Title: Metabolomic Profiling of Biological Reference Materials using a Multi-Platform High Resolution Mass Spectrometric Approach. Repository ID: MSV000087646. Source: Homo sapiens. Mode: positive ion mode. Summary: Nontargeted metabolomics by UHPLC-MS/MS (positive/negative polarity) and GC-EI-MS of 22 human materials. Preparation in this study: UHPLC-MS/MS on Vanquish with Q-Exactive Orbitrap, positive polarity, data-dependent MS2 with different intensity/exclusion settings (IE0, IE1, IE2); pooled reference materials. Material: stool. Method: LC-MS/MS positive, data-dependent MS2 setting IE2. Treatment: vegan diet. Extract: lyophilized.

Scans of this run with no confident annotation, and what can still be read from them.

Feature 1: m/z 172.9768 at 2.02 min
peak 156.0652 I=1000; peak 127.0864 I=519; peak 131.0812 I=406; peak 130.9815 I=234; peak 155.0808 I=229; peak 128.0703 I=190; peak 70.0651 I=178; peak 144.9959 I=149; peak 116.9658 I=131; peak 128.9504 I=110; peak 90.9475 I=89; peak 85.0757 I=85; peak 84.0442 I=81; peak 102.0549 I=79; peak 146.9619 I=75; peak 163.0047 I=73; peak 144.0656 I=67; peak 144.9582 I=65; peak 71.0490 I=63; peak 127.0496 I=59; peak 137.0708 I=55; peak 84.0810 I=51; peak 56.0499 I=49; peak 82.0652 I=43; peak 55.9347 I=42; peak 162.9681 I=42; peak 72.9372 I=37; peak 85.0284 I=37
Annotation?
No confident match or formula.

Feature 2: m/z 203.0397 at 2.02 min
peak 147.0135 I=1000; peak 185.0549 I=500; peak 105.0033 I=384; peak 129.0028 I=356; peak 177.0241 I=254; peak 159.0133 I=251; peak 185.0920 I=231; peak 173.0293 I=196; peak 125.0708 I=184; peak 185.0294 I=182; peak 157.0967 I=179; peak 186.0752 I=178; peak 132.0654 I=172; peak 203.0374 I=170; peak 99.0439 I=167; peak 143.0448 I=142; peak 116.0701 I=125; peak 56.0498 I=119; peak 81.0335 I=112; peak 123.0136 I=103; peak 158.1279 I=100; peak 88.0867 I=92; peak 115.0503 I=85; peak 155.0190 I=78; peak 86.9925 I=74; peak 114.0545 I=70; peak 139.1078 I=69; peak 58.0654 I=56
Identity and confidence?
Mass differences fit H2O to 185.0294, CH2O to 173.0293. Ion formula probably C5H7N4O5+. Another ion of the same compound would help confirm this.

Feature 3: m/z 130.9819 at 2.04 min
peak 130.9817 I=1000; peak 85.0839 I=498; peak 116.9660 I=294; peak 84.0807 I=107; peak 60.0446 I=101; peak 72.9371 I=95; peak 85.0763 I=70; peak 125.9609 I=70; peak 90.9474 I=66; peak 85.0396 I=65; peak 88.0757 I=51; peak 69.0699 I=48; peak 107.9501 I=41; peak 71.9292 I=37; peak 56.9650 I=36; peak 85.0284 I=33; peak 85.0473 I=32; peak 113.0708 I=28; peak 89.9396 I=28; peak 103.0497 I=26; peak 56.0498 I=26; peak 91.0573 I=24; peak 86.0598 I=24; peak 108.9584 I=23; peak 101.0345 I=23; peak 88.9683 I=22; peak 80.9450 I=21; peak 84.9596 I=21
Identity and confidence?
Reads as inorganic or metal-containing ion. (p = 0.80)

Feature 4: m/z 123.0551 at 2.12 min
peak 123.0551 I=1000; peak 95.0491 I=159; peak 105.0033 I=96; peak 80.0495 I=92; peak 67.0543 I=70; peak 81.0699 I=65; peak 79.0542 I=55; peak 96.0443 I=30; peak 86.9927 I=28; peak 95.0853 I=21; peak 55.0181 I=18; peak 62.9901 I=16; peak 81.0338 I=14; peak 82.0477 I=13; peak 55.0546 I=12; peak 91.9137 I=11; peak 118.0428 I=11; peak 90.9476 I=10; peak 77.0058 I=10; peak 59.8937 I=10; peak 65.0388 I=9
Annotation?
Mass differences fit HCN to 96.0443, HNCO to 80.0495. Ion C6H7N2O+, likely [M+H]+ of C6H6N2O; structure open.

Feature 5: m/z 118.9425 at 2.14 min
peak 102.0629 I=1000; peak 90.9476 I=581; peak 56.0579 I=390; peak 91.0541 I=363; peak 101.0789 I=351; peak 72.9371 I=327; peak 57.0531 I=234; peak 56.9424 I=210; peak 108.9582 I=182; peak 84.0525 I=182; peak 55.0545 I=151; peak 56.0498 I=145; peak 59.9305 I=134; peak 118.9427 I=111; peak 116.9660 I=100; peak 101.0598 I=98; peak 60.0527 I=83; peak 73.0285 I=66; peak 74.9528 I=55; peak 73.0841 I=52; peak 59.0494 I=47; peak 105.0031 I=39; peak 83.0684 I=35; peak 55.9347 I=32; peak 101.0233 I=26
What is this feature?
Probably not a sample metabolite as such: iron adduct ion, FeCH3O3+. A better scan would help confirm this. (p = 0.95)

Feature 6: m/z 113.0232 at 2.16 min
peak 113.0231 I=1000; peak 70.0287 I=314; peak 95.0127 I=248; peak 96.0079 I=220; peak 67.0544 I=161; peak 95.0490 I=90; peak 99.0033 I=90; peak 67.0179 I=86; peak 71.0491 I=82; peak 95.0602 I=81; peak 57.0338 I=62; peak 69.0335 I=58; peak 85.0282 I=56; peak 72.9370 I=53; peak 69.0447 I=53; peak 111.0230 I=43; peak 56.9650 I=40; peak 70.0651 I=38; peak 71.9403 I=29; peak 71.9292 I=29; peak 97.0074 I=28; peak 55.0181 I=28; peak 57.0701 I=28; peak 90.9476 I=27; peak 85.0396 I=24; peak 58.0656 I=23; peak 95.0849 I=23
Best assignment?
Mass differences fit H2O to 95.0127, CO to 85.0282, CO2 to 69.0335, CH2O2 to 67.0179. Small ions: 95.0127 C5H3O2+, 85.0282 C4H5O2+, 69.0335 C4H5O+, 67.0179 C4H3O+, 57.0338 C3H5O+, 55.0181 C3H3O+.

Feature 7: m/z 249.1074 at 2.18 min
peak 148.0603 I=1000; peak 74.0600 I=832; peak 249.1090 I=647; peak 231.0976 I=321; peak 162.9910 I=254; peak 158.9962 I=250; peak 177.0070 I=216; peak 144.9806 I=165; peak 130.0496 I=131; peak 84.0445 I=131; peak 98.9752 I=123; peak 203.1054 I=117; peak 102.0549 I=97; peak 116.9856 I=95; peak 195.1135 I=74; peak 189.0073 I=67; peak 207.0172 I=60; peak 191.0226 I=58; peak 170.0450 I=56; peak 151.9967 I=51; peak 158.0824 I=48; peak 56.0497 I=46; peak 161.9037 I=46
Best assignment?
Mass differences fit H2O to 231.0976. Ion formula probably C9H17N2O6+. Another ion of the same compound would help confirm this. (p = 0.90)

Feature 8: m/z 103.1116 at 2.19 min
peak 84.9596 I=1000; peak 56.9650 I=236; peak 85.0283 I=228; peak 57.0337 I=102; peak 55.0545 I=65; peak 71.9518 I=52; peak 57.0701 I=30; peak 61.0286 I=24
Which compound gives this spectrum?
Ion C6H15O+, likely [M+H]+ of C6H14O; structure open. Some main peaks are unassigned, so the spectrum may be mixed.

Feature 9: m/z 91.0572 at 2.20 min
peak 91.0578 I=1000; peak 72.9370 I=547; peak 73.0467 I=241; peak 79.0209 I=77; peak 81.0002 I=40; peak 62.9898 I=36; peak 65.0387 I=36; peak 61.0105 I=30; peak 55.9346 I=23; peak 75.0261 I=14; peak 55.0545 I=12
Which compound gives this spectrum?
Mass differences fit H2O to 73.0467.

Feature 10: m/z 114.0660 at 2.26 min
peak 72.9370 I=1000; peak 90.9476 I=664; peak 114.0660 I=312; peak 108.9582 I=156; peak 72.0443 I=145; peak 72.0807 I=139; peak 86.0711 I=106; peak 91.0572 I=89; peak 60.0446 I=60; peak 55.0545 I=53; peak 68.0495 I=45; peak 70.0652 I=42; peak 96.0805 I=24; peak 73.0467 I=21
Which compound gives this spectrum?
Mass differences fit CO to 86.0711. The ion is C4H8N3O+. A better scan would help confirm this. Some main peaks are unassigned, so the spectrum may be mixed.

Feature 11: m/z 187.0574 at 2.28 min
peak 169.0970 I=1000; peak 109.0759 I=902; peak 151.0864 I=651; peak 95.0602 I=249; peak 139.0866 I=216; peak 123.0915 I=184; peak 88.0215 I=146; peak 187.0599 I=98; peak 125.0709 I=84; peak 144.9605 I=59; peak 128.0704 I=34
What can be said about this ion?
Small ions: 95.0602 C5H7N2+.

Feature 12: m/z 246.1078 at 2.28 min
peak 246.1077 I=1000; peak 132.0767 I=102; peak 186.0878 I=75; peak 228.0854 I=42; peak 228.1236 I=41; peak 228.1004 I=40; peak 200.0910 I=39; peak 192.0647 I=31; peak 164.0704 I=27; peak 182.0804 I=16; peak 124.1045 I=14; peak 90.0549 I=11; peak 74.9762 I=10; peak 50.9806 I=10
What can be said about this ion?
Mass differences fit C2H4O2 to 186.0878. The ion is C9H16N3O5+. A better scan would help confirm this.

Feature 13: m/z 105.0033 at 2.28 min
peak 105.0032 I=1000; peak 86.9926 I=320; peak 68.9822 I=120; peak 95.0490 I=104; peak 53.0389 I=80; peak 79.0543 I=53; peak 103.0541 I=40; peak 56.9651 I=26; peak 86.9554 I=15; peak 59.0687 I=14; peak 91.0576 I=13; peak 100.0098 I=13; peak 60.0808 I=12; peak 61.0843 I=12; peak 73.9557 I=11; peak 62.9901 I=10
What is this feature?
Mass differences fit H2O to 86.9926, 2 H2O to 68.9822.

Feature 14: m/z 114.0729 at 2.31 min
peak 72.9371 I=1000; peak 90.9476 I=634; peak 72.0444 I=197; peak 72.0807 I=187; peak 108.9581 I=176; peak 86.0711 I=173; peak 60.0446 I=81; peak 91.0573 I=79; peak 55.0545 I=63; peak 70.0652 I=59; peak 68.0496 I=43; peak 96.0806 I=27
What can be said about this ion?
No confident match or formula.

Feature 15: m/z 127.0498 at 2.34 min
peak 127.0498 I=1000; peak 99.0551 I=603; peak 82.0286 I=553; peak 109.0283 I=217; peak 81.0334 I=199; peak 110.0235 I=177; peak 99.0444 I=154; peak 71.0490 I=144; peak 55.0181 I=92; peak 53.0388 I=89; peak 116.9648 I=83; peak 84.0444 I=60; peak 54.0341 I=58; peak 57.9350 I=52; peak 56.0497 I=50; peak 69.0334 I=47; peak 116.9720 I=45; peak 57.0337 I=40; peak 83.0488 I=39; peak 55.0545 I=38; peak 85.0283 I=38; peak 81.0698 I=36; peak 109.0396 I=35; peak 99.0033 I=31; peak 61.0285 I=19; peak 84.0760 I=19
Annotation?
Mass differences fit NH3 to 110.0235, CO to 99.0551, HNCO to 84.0444, CH3NO to 82.0286. Ion C5H7N2O2+, likely [M+H]+ of C5H6N2O2; structure open. (p = 0.83)

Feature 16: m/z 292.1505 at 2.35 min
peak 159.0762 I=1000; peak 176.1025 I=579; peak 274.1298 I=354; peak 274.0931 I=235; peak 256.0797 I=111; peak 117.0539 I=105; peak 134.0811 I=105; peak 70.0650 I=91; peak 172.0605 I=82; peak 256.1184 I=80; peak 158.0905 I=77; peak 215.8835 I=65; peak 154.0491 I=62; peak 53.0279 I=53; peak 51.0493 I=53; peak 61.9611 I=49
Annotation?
Small ions: 172.0605 C7H10NO4+, 159.0762 C6H11N2O3+, 134.0811 C5H12NO3+, 117.0539 C5H9O3+, 70.0650 C4H8N+.

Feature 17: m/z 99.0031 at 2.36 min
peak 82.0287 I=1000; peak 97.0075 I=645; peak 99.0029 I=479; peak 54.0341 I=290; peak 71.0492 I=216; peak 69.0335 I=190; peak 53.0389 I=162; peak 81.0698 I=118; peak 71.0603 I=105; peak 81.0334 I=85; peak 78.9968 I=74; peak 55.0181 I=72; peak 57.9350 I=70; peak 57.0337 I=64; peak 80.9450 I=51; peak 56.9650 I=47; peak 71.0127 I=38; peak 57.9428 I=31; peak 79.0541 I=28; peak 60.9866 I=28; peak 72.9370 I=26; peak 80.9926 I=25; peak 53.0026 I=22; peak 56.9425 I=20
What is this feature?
Not annotated.

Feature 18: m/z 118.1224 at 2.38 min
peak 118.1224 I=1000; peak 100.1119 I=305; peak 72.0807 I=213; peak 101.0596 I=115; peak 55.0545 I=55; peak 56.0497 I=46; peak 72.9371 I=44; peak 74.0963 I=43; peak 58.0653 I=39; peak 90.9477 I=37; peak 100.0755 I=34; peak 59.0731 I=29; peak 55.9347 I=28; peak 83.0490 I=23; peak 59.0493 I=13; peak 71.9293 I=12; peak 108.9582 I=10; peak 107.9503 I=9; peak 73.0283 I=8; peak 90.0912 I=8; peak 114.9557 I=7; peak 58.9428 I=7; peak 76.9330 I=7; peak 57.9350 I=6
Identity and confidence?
Mass differences fit H2O to 100.1119, C2H6O to 72.0807. [M+H]+ of C6H15NO; best candidate, uncertain: N,N-Diethylethanolamine, CCN(CC)CCO. Class: Organonitrogen compounds. (p = 0.53).
Chance of each structure for C6H15NO [M+H]+: N,N-Diethylethanolamine, CCN(CC)CCO: 0.53; none of these: 0.47

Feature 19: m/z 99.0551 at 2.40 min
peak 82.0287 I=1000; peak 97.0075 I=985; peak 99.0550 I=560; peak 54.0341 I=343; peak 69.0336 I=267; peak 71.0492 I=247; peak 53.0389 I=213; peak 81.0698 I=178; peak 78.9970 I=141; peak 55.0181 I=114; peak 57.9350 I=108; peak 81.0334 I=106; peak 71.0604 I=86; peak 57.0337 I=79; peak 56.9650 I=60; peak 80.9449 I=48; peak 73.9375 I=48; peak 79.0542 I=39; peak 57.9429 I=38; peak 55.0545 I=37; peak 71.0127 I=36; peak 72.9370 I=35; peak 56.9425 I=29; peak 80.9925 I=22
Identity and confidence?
Mass differences fit NH3 to 82.0287, CH3NO to 54.0341. The ion is C4H7N2O+.
